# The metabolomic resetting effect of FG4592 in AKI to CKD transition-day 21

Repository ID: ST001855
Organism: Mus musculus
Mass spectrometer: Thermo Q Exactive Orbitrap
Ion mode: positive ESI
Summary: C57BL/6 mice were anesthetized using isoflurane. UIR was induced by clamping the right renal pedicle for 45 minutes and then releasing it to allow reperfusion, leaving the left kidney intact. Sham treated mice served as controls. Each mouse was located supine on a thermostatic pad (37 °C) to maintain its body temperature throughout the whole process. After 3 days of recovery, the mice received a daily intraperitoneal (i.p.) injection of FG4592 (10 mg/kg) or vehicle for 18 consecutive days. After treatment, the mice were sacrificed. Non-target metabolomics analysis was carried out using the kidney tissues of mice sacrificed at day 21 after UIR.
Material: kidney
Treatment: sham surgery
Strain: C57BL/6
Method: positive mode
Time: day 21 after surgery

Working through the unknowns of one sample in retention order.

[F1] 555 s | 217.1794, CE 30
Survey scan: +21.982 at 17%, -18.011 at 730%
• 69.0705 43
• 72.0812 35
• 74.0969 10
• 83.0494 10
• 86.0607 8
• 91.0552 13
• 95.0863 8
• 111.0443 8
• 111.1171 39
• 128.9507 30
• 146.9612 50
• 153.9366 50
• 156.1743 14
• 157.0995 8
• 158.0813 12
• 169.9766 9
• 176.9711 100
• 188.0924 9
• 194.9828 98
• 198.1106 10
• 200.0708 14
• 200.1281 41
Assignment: Ion C12H25O3+, likely [M+H]+ of C12H24O3; structure open. Much of the strong signal is not assigned to this ion.

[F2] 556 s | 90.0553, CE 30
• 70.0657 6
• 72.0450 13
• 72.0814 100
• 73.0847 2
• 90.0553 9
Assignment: Ion formula C3H8NO2+; adduct and structure open. Much of the strong signal is not assigned to this ion. The spectrum may be mixed.

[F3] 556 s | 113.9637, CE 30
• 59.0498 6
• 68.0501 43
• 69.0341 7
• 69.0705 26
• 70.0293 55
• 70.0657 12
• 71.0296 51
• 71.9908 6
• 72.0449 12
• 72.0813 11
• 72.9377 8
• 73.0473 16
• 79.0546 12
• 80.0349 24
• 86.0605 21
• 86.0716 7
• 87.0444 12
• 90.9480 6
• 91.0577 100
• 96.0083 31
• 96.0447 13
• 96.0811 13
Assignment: No confident match or formula. The spectrum may be mixed.

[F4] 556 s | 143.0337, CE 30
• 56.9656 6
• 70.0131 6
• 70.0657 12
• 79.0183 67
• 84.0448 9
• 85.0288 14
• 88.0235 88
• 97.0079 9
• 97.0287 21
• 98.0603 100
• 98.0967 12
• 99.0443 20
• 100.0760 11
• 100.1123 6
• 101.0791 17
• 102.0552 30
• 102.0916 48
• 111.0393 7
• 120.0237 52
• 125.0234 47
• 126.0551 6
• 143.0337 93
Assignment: Precursor loses H2O to 125.0234, CH2O2 + H2O to 79.0183. Small ions: 125.0234 C6H5O3+, 99.0443 C5H7O2+, 97.0287 C5H5O2+, 85.0288 C4H5O2+, 79.0183 C5H3O+. The spectrum may be mixed.

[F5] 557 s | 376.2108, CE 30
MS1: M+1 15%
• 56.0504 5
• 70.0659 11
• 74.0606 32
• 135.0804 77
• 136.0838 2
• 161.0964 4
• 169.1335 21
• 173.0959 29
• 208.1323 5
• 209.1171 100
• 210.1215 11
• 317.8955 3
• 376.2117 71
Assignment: [M+H]+ of C21H29NO5, probably CC(C)(c1ccc(OCC(O)CN)cc1)c1ccc(OCC(O)CO)cc1. Likely class: Benzene and substituted derivatives.
Assigned peaks: 56.0504 C3H6N+; 70.0659 C4H8N+; 74.0606 C3H8NO+; 135.0804 C9H11O+; 173.0959 C12H13O+; 209.1171 C12H17O3+ (piece *C(C)(C)c1ccc(OCC(O)CO)cc1); 376.2117 C21H30NO5+ (precursor)
Possible structures for C21H29NO5 [M+H]+ (probability): CC(C)(c1ccc(OCC(O)CN)cc1)c1ccc(OCC(O)CO)cc1 (81%); other (19%)

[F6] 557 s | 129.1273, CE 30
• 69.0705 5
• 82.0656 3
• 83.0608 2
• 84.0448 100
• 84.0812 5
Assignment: Best ion formula, uncertain: C8H17O+. Another ion of the same compound would help confirm this. Much of the strong signal is not assigned to this ion. The spectrum may be mixed.

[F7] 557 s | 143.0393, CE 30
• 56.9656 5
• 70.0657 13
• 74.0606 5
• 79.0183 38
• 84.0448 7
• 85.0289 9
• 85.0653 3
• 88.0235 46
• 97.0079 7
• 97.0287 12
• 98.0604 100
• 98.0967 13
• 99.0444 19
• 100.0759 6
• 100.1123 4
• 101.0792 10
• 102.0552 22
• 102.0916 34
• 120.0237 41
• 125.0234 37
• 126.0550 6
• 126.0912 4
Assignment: Small ions: 98.0604 C5H8NO+, 84.0448 C4H6NO+, 70.0657 C4H8N+. The spectrum may be mixed.

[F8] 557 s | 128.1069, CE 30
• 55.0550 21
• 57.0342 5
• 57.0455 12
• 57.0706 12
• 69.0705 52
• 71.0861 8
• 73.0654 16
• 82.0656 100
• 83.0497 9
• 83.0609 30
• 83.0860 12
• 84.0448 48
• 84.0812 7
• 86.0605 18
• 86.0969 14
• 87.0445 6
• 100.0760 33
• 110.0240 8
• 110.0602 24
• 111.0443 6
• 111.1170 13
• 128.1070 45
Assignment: Ion C7H14NO+, likely [M+H]+ of C7H13NO; structure open. The spectrum may be mixed.
Assigned peaks: 55.0550 C4H7+; 57.0342 C3H5O+; 57.0706 C4H9+; 69.0705 C5H9+; 71.0861 C5H11+; 73.0654 C4H9O+; 82.0656 C5H8N+; 83.0497 C5H7O+; 83.0860 C6H11+; 84.0448 C4H6NO+; 84.0812 C5H10N+; 86.0605 C4H8NO+; 86.0969 C5H12N+; 100.0760 C5H10NO+; 128.1070 C7H14NO+ (precursor)

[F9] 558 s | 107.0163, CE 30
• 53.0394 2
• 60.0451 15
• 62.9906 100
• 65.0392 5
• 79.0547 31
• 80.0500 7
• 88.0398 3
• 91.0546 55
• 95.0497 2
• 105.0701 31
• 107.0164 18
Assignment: Unassigned. The spectrum may be mixed.

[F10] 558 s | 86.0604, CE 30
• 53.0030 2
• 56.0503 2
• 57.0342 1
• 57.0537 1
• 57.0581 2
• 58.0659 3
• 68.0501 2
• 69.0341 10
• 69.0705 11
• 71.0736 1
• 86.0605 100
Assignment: Ion C4H8NO+, likely [M+H]+ of C4H7NO; structure open. The spectrum may be mixed.
Assigned peaks: 56.0503 C3H6N+; 57.0342 C3H5O+; 58.0659 C3H8N+; 68.0501 C4H6N+; 69.0341 C4H5O+; 86.0605 C4H8NO+ (precursor)
Possible structures (probability): 2-Pyrrolidinone, OC1=NCCC1 as [M+H]+ (12%); gamma-Aminobutyric acid, NCCCC(=O)O as [M+H-H2O]+ (4%); other (84%)

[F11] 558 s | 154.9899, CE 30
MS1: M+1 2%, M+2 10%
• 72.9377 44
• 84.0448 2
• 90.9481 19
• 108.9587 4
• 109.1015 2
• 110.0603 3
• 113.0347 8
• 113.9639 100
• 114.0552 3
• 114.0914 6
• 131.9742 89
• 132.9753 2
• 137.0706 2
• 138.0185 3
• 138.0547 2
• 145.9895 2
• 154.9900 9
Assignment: Likely inorganic or metal-containing ion.

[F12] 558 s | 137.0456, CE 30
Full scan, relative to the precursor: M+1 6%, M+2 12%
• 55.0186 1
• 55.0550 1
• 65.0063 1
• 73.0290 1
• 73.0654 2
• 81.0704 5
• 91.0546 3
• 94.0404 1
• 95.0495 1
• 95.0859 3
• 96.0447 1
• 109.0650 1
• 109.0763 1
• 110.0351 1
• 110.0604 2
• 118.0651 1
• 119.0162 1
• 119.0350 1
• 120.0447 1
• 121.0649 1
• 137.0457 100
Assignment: Ion formula C5H5N4O+; adduct and structure open.

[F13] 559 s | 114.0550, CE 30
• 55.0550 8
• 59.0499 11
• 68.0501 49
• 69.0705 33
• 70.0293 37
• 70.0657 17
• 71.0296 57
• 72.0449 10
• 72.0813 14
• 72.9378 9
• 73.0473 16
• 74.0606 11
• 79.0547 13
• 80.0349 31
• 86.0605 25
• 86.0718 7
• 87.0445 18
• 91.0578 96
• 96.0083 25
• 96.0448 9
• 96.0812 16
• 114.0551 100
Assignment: Ion C5H8NO2+, likely [M+H]+ of C5H7NO2; structure open. The spectrum may be mixed.

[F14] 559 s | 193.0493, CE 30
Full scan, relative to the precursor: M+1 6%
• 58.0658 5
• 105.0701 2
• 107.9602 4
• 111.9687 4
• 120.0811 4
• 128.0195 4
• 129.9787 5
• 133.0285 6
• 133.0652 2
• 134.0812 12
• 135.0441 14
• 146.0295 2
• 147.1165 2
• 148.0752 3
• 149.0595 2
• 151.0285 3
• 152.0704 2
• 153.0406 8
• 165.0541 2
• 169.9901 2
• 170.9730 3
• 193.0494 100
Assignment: Precursor loses CO to 165.0541, CO2 to 149.0595, C2H4O2 to 133.0285. Small ions: 105.0701 C8H9+, 58.0658 C3H8N+.

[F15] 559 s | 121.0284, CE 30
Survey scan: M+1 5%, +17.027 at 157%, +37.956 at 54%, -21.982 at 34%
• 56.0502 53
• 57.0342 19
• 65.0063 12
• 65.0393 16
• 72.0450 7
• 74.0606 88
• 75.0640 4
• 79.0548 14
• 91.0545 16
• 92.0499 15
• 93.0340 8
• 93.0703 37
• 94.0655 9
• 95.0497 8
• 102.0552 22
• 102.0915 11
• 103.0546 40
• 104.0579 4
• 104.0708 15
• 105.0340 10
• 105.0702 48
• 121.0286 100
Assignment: Best ion formula, uncertain: C7H5O2+. This spectrum alone may not be enough to confirm it.

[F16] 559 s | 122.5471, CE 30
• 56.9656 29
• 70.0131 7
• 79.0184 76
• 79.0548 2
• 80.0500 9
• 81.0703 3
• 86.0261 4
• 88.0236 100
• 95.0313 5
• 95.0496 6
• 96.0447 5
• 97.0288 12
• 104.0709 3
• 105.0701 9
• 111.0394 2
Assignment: No annotation. The spectrum may be mixed.

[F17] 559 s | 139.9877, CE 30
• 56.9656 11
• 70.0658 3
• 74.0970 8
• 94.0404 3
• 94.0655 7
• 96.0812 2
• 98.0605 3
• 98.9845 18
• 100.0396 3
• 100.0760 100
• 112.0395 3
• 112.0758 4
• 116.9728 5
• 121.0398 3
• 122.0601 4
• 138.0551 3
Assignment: Not annotated. The spectrum may be mixed.

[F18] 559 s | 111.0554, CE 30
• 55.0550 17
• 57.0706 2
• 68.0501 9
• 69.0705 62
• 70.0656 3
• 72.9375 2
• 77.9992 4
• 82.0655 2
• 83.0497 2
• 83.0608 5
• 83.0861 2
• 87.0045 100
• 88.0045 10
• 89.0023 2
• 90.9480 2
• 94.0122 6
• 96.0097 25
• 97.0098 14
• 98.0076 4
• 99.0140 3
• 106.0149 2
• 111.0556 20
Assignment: Best ion formula, uncertain: C5H7N2O+. Another ion of the same compound would help confirm this. Much of the strong signal is not assigned to this ion. The spectrum may be mixed.

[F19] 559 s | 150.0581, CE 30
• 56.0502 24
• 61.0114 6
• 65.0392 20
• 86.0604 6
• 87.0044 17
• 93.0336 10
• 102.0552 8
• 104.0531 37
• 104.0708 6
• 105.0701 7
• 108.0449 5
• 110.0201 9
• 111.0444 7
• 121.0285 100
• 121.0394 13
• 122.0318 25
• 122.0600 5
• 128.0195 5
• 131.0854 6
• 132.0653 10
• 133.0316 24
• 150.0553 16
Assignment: Precursor loses CH2O2 to 104.0531. Small ions: 104.0708 C4H10NO2+, 102.0552 C4H8NO2+, 86.0604 C4H8NO+. The spectrum may be mixed.

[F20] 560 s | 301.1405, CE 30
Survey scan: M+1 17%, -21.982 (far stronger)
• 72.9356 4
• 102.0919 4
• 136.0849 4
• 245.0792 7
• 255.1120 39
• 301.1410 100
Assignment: Best ion formula, uncertain: C16H22NaO4+. A better scan would help confirm this.

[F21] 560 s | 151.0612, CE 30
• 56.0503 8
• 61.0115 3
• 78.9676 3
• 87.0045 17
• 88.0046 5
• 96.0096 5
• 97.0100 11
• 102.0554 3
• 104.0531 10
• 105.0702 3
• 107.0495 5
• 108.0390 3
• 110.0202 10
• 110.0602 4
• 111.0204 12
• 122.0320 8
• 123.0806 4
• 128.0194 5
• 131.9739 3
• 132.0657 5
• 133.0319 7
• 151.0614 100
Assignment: Best ion formula, uncertain: C5H12NO2S+. What was isolated is the M+1 isotope of that ion. The spectrum may be mixed.

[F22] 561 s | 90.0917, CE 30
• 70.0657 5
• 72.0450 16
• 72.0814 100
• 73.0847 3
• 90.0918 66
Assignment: [M+H]+ of C4H11NO, probably Dimethylethanolamine, CN(C)CCO. Likely class: Organonitrogen compounds. The spectrum may be mixed.
Assigned peaks: 72.0814 C4H10N+; 90.0918 C4H12NO+ (precursor)
Possible structures for C4H11NO [M+H]+ (probability): Dimethylethanolamine, CN(C)CCO (76%); other (24%)
